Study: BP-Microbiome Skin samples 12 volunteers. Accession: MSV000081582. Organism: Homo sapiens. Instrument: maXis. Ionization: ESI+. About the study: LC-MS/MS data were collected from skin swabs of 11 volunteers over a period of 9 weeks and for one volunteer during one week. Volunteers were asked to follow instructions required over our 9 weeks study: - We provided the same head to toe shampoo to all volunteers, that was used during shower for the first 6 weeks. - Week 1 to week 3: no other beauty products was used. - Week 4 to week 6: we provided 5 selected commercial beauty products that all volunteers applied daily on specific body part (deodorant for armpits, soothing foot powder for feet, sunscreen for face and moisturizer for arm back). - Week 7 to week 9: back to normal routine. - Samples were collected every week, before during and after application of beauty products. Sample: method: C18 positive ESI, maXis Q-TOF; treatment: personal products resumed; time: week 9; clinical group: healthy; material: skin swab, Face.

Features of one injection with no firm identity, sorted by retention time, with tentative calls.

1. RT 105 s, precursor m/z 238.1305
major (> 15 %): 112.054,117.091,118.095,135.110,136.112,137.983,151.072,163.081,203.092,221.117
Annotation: Precursor loses H2O + NH3 to 203.092. Small ions: 136.112 C9H14N+. No formula scored well. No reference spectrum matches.

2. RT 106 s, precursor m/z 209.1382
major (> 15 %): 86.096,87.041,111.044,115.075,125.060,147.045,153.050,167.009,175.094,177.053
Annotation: Small ions: 86.096 C5H12N+. Often a marker: 86.096 (leucine or isoleucine immonium); isomers are possible. No formula scored well. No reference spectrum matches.

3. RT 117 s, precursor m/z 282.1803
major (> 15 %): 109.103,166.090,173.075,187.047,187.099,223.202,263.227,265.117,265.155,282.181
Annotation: Precursor loses NH3 to 265.155. Small ions: 109.103 C8H13+. No formula scored well. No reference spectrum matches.

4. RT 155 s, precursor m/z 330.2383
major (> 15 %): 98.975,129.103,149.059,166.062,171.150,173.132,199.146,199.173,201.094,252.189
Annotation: Small ions: 171.150 C9H19N2O+, 129.103 C6H13N2O+. No formula scored well. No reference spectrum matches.

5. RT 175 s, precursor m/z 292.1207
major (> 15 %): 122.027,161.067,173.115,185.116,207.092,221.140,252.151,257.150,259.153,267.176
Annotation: No formula scored well. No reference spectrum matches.

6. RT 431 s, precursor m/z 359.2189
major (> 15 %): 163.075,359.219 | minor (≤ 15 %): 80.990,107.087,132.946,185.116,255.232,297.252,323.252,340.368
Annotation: Tentative composition C20H32NaO4+. Another ion of the same compound would help confirm this.

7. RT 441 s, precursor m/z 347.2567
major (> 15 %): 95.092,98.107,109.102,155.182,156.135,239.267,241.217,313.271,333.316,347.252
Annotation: Precursor loses H2S to 313.271. Small ions: 109.102 C8H13+. No formula scored well. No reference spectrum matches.

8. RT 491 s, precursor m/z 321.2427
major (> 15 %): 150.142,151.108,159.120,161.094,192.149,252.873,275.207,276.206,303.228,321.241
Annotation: Tentative composition C20H33O3+. Some main peaks are unassigned, so the spectrum may be mixed.

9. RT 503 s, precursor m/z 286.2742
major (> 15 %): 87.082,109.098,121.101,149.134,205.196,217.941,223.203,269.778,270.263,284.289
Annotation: Tentative composition C17H36NO2+. Some main peaks are unassigned, so the spectrum may be mixed.

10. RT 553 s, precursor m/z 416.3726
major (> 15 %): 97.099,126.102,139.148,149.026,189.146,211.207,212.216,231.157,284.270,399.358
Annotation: Small ions: 139.148 C10H19+. No formula scored well. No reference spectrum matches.

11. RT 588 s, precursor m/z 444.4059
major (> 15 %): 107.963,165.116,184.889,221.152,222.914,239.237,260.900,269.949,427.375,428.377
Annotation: Tentative composition C26H54NO4+. Some main peaks are unassigned, so the spectrum may be mixed.
